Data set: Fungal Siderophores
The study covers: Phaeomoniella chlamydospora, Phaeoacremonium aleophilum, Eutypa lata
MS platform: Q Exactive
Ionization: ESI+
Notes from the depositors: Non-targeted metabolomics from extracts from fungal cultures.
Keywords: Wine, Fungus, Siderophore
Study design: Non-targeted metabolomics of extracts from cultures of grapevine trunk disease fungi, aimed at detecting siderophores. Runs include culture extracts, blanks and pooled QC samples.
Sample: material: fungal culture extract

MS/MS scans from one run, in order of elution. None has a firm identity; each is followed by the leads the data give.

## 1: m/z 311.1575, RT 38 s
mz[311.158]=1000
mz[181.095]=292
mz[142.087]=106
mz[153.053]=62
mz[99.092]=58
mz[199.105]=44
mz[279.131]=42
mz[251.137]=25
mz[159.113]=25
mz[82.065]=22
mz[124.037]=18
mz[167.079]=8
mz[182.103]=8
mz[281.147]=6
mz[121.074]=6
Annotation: C13H24N2NaO5+; most likely C13H24N2O5 as [M+Na]+. No structure assigned. Another ion of the same compound would help confirm this. Estimated probability 0.83.
Peak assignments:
- m/z 311.158 precursor
- m/z 279.131 C12H20N2NaO4+ (CH4O lost)
- m/z 251.137 C11H20N2NaO3+ (C2H4O2 lost)
- m/z 199.105 C7H16N2NaO3+
- m/z 181.095 C7H14N2NaO2+
- m/z 153.053 C6H10NaO3+
- m/z 142.087 C7H12NO2+
- m/z 124.037 C4H7NNaO2+
- m/z 99.092 C5H11N2+
- m/z 82.065 C5H8N+

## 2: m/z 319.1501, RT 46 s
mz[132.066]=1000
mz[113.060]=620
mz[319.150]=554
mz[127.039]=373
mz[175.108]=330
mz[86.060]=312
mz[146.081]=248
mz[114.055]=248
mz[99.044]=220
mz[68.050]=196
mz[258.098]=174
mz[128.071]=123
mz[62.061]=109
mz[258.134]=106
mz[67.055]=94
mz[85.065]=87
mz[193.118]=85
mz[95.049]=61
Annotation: C13H23N2O7+; most likely C13H22N2O7 as [M+H]+. No structure assigned. Estimated probability 0.75.
Chance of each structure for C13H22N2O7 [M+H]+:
- CC(=CC(=O)N(O)CCCC(C(=O)O)[N+](C)(C)[O-])CC(=O)O (in silico) 0.18
- other 0.82
Peak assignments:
- m/z 319.150 precursor
- m/z 258.134 C12H20NO5+ (CH3NO2 lost)
- m/z 258.098 C11H16NO6+ (C2H7NO lost)
- m/z 193.118 C7H17N2O4+
- m/z 175.108 C7H15N2O3+
- m/z 146.081 C6H12NO3+
- m/z 132.066 C5H10NO3+
- m/z 128.071 C6H10NO2+
- m/z 127.039 C6H7O3+
- m/z 114.055 C5H8NO2+
- m/z 113.060 C6H9O2+
- m/z 99.044 C5H7O2+
- m/z 95.049 C6H7O+
- m/z 86.060 C4H8NO+
- m/z 85.065 C5H9O+
- m/z 68.050 C4H6N+
- m/z 67.055 C5H7+
- m/z 62.061 C2H8NO+

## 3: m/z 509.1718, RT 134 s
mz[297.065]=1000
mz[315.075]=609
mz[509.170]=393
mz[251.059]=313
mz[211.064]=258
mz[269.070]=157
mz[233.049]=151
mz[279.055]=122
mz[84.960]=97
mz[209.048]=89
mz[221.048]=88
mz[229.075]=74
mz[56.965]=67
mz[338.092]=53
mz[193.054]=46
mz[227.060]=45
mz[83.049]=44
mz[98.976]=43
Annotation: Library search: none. Ranked ion formulas (unconfirmed): C27H29N2O6S+ (92% of fragment height).

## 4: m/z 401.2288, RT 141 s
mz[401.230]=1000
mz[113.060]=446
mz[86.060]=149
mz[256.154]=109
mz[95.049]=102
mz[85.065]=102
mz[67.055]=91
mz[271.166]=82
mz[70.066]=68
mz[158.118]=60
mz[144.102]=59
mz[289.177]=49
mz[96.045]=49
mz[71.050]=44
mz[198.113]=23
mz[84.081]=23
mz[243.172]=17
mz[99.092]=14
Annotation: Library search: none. Ranked ion formulas (unconfirmed): C19H33N2O7+ (98% of fragment height). By mass alone: 86.060 C4H8NO+, 84.081 C5H10N+, 70.066 C4H8N+, 67.055 C5H7+. Possible markers: 70.066 (proline immonium).

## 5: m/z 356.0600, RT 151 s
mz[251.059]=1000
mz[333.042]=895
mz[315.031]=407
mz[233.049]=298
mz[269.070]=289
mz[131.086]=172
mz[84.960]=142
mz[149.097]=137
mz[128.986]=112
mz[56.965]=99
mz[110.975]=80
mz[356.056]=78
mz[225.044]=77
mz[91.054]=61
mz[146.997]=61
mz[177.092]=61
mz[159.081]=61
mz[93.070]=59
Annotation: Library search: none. No formula scored well. By mass alone: 131.086 C10H11+, 93.070 C7H9+, 91.054 C7H7+.

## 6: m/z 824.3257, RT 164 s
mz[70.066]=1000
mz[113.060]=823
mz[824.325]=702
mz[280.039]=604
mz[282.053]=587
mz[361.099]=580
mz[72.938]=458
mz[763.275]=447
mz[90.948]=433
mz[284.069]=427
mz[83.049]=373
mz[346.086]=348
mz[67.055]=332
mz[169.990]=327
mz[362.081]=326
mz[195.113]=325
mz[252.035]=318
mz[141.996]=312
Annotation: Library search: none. No formula scored well. By mass alone: 70.066 C4H8N+, 67.055 C5H7+. Possible markers: 70.066 (proline immonium).

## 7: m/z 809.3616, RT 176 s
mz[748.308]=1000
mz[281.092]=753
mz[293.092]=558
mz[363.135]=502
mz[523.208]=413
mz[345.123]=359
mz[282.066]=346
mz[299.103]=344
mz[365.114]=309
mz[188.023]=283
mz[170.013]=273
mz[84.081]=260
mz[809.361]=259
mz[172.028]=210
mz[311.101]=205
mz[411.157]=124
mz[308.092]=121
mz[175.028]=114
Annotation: Best ion formula, uncertain: C35H58KN6O13+. Another ion of the same compound would help confirm this. Estimated probability 0.59.
Peak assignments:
- m/z 809.361 precursor
- m/z 748.308 C34H51KN3O13+ (CH7N3 lost)
- m/z 84.081 C5H10N+

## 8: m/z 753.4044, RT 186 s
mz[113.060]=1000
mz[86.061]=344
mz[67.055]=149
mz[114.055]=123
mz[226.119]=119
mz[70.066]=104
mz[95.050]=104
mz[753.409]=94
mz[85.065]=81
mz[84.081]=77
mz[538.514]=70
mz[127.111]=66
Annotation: C35H57N6O12+; most likely C35H56N6O12 as [M+H]+. No structure assigned. Class: Carboxylic acids and derivatives. Estimated probability 0.80.
Peak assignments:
- m/z 753.409 precursor
- m/z 226.119 C10H16N3O3+
- m/z 127.111 C8H15O+
- m/z 114.055 C5H8NO2+
- m/z 113.060 C6H9O2+
- m/z 95.050 C6H7O+
- m/z 86.061 C4H8NO+
- m/z 85.065 C5H9O+
- m/z 84.081 C5H10N+
- m/z 70.066 C4H8N+
- m/z 67.055 C5H7+

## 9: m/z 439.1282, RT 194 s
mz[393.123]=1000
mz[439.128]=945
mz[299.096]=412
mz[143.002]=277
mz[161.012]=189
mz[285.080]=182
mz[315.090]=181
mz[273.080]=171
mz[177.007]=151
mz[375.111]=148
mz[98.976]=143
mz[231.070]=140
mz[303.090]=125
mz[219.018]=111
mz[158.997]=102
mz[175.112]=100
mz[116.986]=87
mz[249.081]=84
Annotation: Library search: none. Ranked ion formulas (unconfirmed): C21H24N2NaO5S+ (100% of fragment height); C17H29O9P2+ (100% of fragment height); C18H23N4O7S+ (100% of fragment height). Neutral losses: CH2O2 to 393.123, CH2O2 + H2O to 375.111.

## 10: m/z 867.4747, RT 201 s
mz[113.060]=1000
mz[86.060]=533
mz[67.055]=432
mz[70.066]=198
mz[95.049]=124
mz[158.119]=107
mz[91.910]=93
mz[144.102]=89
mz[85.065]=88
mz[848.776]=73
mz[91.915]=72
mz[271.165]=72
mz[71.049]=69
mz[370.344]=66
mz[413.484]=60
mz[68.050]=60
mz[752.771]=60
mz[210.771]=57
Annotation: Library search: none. No formula scored well. By mass alone: 158.119 C8H16NO2+, 86.060 C4H8NO+, 70.066 C4H8N+, 68.050 C4H6N+, 67.055 C5H7+. Possible markers: 70.066 (proline immonium).

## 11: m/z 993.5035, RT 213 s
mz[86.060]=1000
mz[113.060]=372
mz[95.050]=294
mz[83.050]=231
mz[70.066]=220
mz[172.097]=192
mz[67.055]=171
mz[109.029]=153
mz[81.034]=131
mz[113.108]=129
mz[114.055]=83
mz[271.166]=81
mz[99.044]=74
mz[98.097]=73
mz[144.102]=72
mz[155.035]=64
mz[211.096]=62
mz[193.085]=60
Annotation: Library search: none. No formula scored well. By mass alone: 114.055 C5H8NO2+, 113.108 C6H13N2+, 98.097 C6H12N+, 86.060 C4H8NO+, 70.066 C4H8N+, 67.055 C5H7+. Possible markers: 70.066 (proline immonium).

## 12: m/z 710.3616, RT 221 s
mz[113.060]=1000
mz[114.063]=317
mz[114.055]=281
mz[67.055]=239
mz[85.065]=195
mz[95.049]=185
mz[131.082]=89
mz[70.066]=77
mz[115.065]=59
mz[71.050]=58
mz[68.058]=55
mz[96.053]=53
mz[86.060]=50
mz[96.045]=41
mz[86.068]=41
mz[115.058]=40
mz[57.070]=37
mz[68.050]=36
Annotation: Best ion formula, uncertain: C33H52N5O12+. Class: Carboxylic acids and derivatives. Estimated probability 0.60.
Peak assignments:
- m/z 131.082 C5H11N2O2+
- m/z 114.055 C5H8NO2+
- m/z 113.060 C6H9O2+
- m/z 96.045 C5H6NO+
- m/z 95.049 C6H7O+
- m/z 86.060 C4H8NO+
- m/z 85.065 C5H9O+
- m/z 71.050 C4H7O+
- m/z 70.066 C4H8N+
- m/z 67.055 C5H7+

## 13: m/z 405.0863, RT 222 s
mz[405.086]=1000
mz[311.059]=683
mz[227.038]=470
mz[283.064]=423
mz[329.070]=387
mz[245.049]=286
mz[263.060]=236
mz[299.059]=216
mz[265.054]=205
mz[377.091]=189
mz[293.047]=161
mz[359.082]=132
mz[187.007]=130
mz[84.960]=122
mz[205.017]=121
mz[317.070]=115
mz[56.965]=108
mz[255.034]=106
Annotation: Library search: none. Ranked ion formulas (unconfirmed): C17H17N4O6S+ (92% of fragment height); C19H18ClN2O6+ (92% of fragment height). Neutral losses: CO to 377.091, CH2O2 to 359.082.

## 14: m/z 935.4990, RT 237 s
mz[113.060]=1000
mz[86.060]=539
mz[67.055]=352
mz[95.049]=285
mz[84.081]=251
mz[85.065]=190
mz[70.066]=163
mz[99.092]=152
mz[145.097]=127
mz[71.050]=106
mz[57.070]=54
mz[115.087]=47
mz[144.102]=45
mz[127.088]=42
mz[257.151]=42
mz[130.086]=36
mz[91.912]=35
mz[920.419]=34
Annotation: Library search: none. No formula scored well. By mass alone: 99.092 C5H11N2+, 86.060 C4H8NO+, 84.081 C5H10N+, 70.066 C4H8N+, 67.055 C5H7+, 57.070 C4H9+. Possible markers: 84.081 (lysine or pipecolate immonium), 70.066 (proline immonium).

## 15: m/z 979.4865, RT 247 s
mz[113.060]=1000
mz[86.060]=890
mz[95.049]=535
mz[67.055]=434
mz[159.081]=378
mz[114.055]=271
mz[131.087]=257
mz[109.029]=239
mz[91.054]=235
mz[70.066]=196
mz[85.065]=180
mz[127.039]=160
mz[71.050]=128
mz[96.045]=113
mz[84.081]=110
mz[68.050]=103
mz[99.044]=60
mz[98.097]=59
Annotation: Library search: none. No formula scored well. By mass alone: 114.055 C5H8NO2+, 98.097 C6H12N+, 91.054 C7H7+, 86.060 C4H8NO+, 84.081 C5H10N+, 70.066 C4H8N+, 68.050 C4H6N+, 67.055 C5H7+. Possible markers: 91.054 (benzyl or tropylium), 70.066 (proline immonium).

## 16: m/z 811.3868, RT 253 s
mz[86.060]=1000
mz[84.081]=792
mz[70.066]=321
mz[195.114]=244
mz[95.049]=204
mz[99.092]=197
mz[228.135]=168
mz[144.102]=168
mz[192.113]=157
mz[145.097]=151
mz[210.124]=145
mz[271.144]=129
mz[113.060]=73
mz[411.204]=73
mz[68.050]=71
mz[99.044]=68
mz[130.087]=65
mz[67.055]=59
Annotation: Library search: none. No formula scored well. By mass alone: 99.092 C5H11N2+, 86.060 C4H8NO+, 84.081 C5H10N+, 70.066 C4H8N+, 68.050 C4H6N+, 67.055 C5H7+. Possible markers: 84.081 (lysine or pipecolate immonium), 70.066 (proline immonium).

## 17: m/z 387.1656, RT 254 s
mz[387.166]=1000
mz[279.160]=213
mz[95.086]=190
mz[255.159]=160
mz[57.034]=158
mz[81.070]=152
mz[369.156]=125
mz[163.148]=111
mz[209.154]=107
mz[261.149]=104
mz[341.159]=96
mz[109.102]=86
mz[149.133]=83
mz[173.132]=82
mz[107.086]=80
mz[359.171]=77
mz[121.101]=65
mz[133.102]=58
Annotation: Best ion formula, uncertain: C18H27O9+. Estimated probability 0.89.
Peak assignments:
- m/z 387.166 precursor
- m/z 369.156 C18H25O8+ (H2O lost)
- m/z 359.171 C17H27O8+ (CO lost)
- m/z 341.159 C17H25O7+ (CH2O2 lost)
- m/z 279.160 C16H23O4+
- m/z 261.149 C16H21O3+
- m/z 255.159 C14H23O4+
- m/z 209.154 C13H21O2+
- m/z 173.132 C13H17+
- m/z 163.148 C12H19+
- m/z 149.133 C11H17+
- m/z 133.102 C10H13+
- m/z 121.101 C9H13+
- m/z 109.102 C8H13+
- m/z 107.086 C8H11+
- m/z 95.086 C7H11+
- m/z 81.070 C6H9+
- m/z 57.034 C3H5O+

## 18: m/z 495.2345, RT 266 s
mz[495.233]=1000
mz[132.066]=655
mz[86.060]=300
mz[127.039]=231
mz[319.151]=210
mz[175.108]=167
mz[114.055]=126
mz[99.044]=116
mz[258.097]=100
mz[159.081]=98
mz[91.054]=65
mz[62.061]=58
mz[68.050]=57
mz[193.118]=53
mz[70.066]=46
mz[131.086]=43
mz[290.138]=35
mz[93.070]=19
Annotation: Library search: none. No formula scored well. By mass alone: 131.086 C10H11+, 114.055 C5H8NO2+, 91.054 C7H7+, 86.060 C4H8NO+, 70.066 C4H8N+, 68.050 C4H6N+, 62.061 C2H8NO+.

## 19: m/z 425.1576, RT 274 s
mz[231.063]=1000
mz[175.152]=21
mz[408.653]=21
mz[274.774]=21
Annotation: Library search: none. Ranked ion formulas (unconfirmed): C24H25O7+ (58% of fragment height); C16H29N2O9S+ (67% of fragment height).

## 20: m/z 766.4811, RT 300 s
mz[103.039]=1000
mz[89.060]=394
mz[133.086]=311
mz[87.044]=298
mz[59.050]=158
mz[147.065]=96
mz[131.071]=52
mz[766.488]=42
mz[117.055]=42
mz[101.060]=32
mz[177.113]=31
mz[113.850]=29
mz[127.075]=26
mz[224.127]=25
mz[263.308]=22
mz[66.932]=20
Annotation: Tentatively CC(C)(C)OC(=O)COCCOCCOCCOCCOCCOCCOCCOCCOCCOCCOCCOCCOCCOCCO (C34H68O17, [M+NH4]+). Class: Carboxylic acids and derivatives. Estimated probability 0.51.
Chance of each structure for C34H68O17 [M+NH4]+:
- CC(C)(C)OC(=O)COCCOCCOCCOCCOCCOCCOCCOCCOCCOCCOCCOCCOCCOCCO 0.51
- other 0.49
Peak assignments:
- m/z 147.065 C6H11O4+
- m/z 133.086 C6H13O3+
- m/z 131.071 C6H11O3+
- m/z 117.055 C5H9O3+
- m/z 103.039 C4H7O3+
- m/z 89.060 C4H9O2+
- m/z 87.044 C4H7O2+
- m/z 59.050 C3H7O+

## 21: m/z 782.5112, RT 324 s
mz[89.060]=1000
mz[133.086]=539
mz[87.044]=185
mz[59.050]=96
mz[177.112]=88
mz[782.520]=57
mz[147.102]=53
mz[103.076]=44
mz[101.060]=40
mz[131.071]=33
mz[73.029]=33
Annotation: Best ion formula, uncertain: C35H76NO17+. Estimated probability 0.63.
Peak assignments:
- m/z 177.112 C8H17O4+
- m/z 147.102 C7H15O3+
- m/z 133.086 C6H13O3+
- m/z 103.076 C5H11O2+
- m/z 89.060 C4H9O2+
- m/z 87.044 C4H7O2+
- m/z 59.050 C3H7O+

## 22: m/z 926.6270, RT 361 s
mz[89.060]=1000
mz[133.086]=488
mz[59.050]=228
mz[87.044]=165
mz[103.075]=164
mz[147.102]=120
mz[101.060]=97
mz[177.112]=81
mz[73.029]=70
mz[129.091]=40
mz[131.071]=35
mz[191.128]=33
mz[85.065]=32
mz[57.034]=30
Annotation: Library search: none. No formula scored well. By mass alone: 89.060 C4H9O2+, 87.044 C4H7O2+, 73.029 C3H5O2+, 59.050 C3H7O+. Possible markers: 89.060 (polyethylene glycol unit).

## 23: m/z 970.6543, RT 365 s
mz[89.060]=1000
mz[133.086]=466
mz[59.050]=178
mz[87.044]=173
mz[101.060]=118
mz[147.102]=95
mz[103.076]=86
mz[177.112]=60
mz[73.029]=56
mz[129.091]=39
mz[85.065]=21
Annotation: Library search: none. No formula scored well. By mass alone: 89.060 C4H9O2+, 87.044 C4H7O2+, 73.029 C3H5O2+, 59.050 C3H7O+. Possible markers: 89.060 (polyethylene glycol unit).

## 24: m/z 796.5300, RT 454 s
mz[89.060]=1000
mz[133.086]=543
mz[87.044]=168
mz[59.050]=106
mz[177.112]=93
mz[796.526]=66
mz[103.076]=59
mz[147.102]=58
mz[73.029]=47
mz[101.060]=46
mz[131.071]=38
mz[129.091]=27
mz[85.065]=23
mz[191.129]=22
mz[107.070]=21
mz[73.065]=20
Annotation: C36H78NO17+; most likely C36H74O17 as [M+NH4]+. No structure assigned. Class: Organooxygen compounds. Estimated probability 0.79.
Peak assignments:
- m/z 796.526 precursor
- m/z 177.112 C8H17O4+
- m/z 147.102 C7H15O3+
- m/z 133.086 C6H13O3+
- m/z 103.076 C5H11O2+
- m/z 101.060 C5H9O2+
- m/z 89.060 C4H9O2+
- m/z 87.044 C4H7O2+
- m/z 73.029 C3H5O2+
- m/z 59.050 C3H7O+

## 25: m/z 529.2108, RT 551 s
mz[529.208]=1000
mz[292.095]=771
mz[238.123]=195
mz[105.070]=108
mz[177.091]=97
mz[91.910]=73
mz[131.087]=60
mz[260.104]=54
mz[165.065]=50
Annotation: Tentatively Asperphenamate, O=C(NC(COC(=O)C(Cc1ccccc1)NC(=O)c1ccccc1)Cc1ccccc1)c1ccccc1 (C32H30N2O4, [M+Na]+). Class: Carboxylic acids and derivatives. Estimated probability 0.65.
Chance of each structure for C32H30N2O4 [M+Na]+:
- Asperphenamate, O=C(NC(COC(=O)C(Cc1ccccc1)NC(=O)c1ccccc1)Cc1ccccc1)c1ccccc1 0.65
- Aurantiamide benzoate, O=C(NC(Cc1ccccc1)C(=O)NC(COC(=O)c1ccccc1)Cc1ccccc1)c1ccccc1 0.04
- other 0.31
Peak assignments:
- m/z 529.208 precursor
- m/z 260.104 C16H15NNaO+
- m/z 238.123 C16H16NO+
- m/z 177.091 C11H13O2+
- m/z 131.087 C10H11+
- m/z 105.070 C8H9+
